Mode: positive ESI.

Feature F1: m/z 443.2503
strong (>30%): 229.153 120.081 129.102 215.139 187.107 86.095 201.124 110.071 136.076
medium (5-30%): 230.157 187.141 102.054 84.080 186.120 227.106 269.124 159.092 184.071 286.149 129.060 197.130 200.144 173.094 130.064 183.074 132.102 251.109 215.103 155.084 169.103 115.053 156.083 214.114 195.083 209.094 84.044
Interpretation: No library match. No confident formula. Small ions: 159.092 C10H11N2+, 136.076 C8H10NO+, 132.102 C6H14NO2+, 129.102 C6H13N2O+, 120.081 C8H10N+, 110.071 C5H8N3+, 102.054 C4H8NO2+, 84.080 C5H10N+, 84.044 C4H6NO+. Often a marker: 136.076 (tyrosine immonium), 120.081 (phenylalanine immonium), 110.071 (histidine immonium); isomers are possible. RT = 3.3 min

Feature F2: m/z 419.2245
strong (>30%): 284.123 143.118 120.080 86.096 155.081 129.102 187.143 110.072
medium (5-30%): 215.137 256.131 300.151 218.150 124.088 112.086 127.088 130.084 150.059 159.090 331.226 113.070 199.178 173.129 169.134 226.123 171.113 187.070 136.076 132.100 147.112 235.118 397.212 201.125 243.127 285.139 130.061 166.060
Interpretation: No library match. No confident formula. Small ions: 159.090 C10H11N2+, 155.081 C7H11N2O2+, 147.112 C6H15N2O2+, 143.118 C7H15N2O+, 120.080 C8H10N+, 113.070 C5H9N2O+, 112.086 C5H10N3+, 86.096 C5H12N+. Often a marker: 159.090 (tryptophan immonium), 120.080 (phenylalanine immonium), 86.096 (leucine or isoleucine immonium); isomers are possible. RT = 3.4 min

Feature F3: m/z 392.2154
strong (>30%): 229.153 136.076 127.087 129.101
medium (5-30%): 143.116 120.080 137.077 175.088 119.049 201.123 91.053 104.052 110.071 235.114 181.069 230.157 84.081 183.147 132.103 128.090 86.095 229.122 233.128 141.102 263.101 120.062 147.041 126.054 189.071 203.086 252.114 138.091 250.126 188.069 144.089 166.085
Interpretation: Best ion formula, uncertain: C20H30N3O5+. This scan alone may not settle the call. RT = 3.3 min.
Peaks: m/z 263.101 C13H15N2O4+; m/z 233.128 C13H17N2O2+; m/z 229.153 C11H21N2O3+; m/z 229.122 C15H17O2+; m/z 203.086 C16H11+; m/z 201.123 C9H17N2O3+; m/z 188.069 C11H10NO2+; m/z 166.085 C9H12NO2+; m/z 141.102 C7H13N2O+; m/z 138.091 C8H12NO+; m/z 136.076 C8H10NO+; m/z 129.101 C6H13N2O+; m/z 126.054 C6H8NO2+; m/z 120.080 C8H10N+; m/z 119.049 C8H7O+; m/z 110.071 C5H8N3+; m/z 91.053 C7H7+; m/z 86.095 C5H12N+; m/z 84.081 C5H10N+

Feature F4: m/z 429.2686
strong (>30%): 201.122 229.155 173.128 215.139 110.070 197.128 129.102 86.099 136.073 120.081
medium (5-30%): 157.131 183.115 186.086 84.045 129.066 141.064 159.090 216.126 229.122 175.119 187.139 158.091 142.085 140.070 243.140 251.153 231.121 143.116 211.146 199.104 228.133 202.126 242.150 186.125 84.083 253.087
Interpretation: Best ion formula, uncertain: C20H37N4O6+. This scan alone may not settle the call. RT = 3.3 min.
Peaks: m/z 251.153 C17H19N2+; m/z 231.121 C11H19O5+; m/z 229.122 C15H17O2+; m/z 228.133 C10H18N3O3+; m/z 215.139 C10H19N2O3+; m/z 201.122 C9H17N2O3+; m/z 199.104 C4H15N4O5+; m/z 197.128 C10H17N2O2+; m/z 186.086 C7H12N3O3+; m/z 173.128 C8H17N2O2+; m/z 158.091 C6H12N3O2+; m/z 143.116 C7H15N2O+; m/z 142.085 C7H12NO2+; m/z 141.064 C6H9N2O2+; m/z 140.070 C7H10NO2+; m/z 129.102 C6H13N2O+; m/z 129.066 C5H9N2O2+; m/z 120.081 C8H10N+; m/z 110.070 C5H8N3+; m/z 84.045 C4H6NO+

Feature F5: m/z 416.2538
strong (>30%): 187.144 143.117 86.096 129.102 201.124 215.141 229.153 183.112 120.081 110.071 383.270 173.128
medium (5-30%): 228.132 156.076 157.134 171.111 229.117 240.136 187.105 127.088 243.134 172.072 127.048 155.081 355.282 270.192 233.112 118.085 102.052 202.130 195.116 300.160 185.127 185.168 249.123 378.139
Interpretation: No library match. No confident formula. Small ions: 173.128 C8H17N2O2+, 155.081 C7H11N2O2+, 129.102 C6H13N2O+, 120.081 C8H10N+, 118.085 C5H12NO2+, 110.071 C5H8N3+, 86.096 C5H12N+. Often a marker: 120.081 (phenylalanine immonium), 110.071 (histidine immonium), 86.096 (leucine or isoleucine immonium); isomers are possible. RT = 3.2 min

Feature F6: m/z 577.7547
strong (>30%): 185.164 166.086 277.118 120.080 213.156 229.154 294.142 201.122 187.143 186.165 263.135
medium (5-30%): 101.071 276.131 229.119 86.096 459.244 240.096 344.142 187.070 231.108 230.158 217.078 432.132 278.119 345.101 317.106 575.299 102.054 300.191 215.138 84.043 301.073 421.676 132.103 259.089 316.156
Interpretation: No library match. No confident formula. Small ions: 166.086 C9H12NO2+, 120.080 C8H10N+, 102.054 C4H8NO2+, 101.071 C4H9N2O+, 86.096 C5H12N+. Often a marker: 120.080 (phenylalanine immonium), 86.096 (leucine or isoleucine immonium); isomers are possible. RT = 3.3 min

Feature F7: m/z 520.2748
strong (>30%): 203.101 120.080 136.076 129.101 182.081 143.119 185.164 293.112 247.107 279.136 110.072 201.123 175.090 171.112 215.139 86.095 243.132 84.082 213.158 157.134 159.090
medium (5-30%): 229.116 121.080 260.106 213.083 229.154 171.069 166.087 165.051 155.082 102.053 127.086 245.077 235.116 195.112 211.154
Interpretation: Best ion formula, uncertain: C25H38N5O7+. This scan alone may not settle the call. RT = 3.3 min.
Peaks: m/z 293.112 C14H17N2O5+; m/z 279.136 C19H19O2+; m/z 260.106 C18H14NO+; m/z 247.107 C13H15N2O3+; m/z 245.077 C9H13N2O6+; m/z 243.132 C11H19N2O4+; m/z 235.116 C10H19O6+; m/z 229.154 C11H21N2O3+; m/z 229.116 C8H15N5O3+•; m/z 215.139 C10H19N2O3+; m/z 213.083 C4H13N4O6+; m/z 211.154 C10H19N4O+; m/z 201.123 C9H17N2O3+; m/z 195.112 C10H15N2O2+; m/z 185.164 C10H21N2O+; m/z 182.081 C9H12NO3+; m/z 171.112 C8H15N2O2+; m/z 159.090 C10H11N2+; m/z 155.082 C7H11N2O2+; m/z 136.076 C8H10NO+; m/z 127.086 C6H11N2O+; m/z 120.080 C8H10N+; m/z 86.095 C5H12N+

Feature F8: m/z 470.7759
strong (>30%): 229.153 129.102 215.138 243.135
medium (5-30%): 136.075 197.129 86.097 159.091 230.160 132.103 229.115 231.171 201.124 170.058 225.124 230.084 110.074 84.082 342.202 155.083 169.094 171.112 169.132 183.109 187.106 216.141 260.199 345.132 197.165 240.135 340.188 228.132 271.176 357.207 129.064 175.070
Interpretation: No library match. No confident formula. Small ions: 171.112 C8H15N2O2+, 159.091 C10H11N2+, 136.075 C8H10NO+, 129.102 C6H13N2O+. Often a marker: 159.091 (tryptophan immonium), 136.075 (tyrosine immonium); isomers are possible. RT = 3.3 min

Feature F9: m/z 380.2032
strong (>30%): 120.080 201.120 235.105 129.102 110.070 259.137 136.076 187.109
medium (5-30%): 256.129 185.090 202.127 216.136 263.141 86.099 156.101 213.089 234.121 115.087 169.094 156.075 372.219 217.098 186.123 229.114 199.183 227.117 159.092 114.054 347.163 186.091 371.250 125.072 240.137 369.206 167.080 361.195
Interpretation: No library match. No confident formula. Small ions: 159.092 C10H11N2+, 156.101 C8H14NO2+, 136.076 C8H10NO+, 129.102 C6H13N2O+, 120.080 C8H10N+, 115.087 C5H11N2O+, 114.054 C5H8NO2+, 110.070 C5H8N3+. Often a marker: 136.076 (tyrosine immonium), 120.080 (phenylalanine immonium), 110.070 (histidine immonium); isomers are possible. RT = 3.2 min

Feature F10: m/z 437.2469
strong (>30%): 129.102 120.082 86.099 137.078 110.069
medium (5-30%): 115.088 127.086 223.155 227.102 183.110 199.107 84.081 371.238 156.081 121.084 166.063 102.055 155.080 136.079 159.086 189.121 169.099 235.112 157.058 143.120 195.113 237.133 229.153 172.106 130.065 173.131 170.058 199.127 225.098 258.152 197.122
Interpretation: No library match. No confident formula. Small ions: 173.131 C13H17+, 130.065 C9H8N+, 129.102 C6H13N2O+, 102.055 C4H8NO2+, 84.081 C5H10N+. Often a marker: 130.065 (indole methylene), 84.081 (lysine or pipecolate immonium); isomers are possible. RT = 3.3 min

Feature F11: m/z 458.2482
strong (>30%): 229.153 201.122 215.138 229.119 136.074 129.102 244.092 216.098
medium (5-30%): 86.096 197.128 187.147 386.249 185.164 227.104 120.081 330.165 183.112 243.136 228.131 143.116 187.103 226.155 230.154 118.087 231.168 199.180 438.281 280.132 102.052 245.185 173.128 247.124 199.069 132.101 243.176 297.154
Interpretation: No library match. No confident formula. Small ions: 132.101 C6H14NO2+, 129.102 C6H13N2O+, 120.081 C8H10N+, 86.096 C5H12N+. Often a marker: 120.081 (phenylalanine immonium), 86.096 (leucine or isoleucine immonium); isomers are possible. RT = 3.3 min

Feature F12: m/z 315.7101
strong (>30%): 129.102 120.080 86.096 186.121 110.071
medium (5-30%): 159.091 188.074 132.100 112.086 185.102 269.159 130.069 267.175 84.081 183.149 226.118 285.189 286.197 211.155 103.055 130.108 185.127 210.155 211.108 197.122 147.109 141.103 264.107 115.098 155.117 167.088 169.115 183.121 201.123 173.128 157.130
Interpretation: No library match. No confident formula. Small ions: 112.086 C5H10N3+, 103.055 C8H7+, 86.096 C5H12N+, 84.081 C5H10N+. Often a marker: 86.096 (leucine or isoleucine immonium), 84.081 (lysine or pipecolate immonium); isomers are possible. RT = 3.3 min

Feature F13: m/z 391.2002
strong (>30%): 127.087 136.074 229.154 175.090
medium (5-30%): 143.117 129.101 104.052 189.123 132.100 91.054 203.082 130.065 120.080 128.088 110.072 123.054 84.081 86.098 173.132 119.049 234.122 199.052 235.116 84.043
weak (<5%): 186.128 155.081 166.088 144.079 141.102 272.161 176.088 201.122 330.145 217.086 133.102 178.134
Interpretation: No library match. Tentative formulas, best first: C16H31N4O5S+ (score 0.11, explains 84%). Small ions: 173.132 C13H17+, 143.117 C7H15N2O+, 130.065 C9H8N+, 127.087 C6H11N2O+, 120.080 C8H10N+, 91.054 C7H7+, 84.081 C5H10N+. RT = 3.3 min

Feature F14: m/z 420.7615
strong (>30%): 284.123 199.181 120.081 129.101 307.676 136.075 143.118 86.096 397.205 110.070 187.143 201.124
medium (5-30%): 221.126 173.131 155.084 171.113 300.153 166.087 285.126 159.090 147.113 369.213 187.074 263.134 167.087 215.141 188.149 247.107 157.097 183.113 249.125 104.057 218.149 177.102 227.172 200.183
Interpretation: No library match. No confident formula. Small ions: 147.113 C6H15N2O2+, 86.096 C5H12N+. Often a marker: 86.096 (leucine or isoleucine immonium); isomers are possible. RT = 3.3 min

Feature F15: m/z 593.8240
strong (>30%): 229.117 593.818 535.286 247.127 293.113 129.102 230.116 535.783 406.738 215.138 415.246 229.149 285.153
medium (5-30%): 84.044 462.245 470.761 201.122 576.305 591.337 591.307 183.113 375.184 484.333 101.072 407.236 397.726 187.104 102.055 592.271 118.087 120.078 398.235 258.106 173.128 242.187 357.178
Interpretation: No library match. No confident formula. Small ions: 173.128 C8H17N2O2+, 129.102 C6H13N2O+, 118.087 C5H12NO2+, 102.055 C4H8NO2+, 84.044 C4H6NO+. Often a marker: 84.044 (glutamate or glutamine fragment); isomers are possible. RT = 3.3 min

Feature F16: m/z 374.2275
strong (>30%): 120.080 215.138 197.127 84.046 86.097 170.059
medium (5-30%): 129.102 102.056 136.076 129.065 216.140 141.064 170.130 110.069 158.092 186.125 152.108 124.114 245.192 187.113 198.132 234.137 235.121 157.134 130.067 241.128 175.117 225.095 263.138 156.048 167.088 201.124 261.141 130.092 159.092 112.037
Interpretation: Best ion formula, uncertain: C17H32N3O6+. RT = 3.4 min

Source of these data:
Sample origin: Homo sapiens
Mass spectrometer: maXis
Method: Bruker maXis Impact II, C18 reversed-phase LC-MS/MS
Material: sputum
Clinical group: cystic fibrosis
Extract: ethyl acetate and methanol
Project: Longitudinal CF Sputum Samples
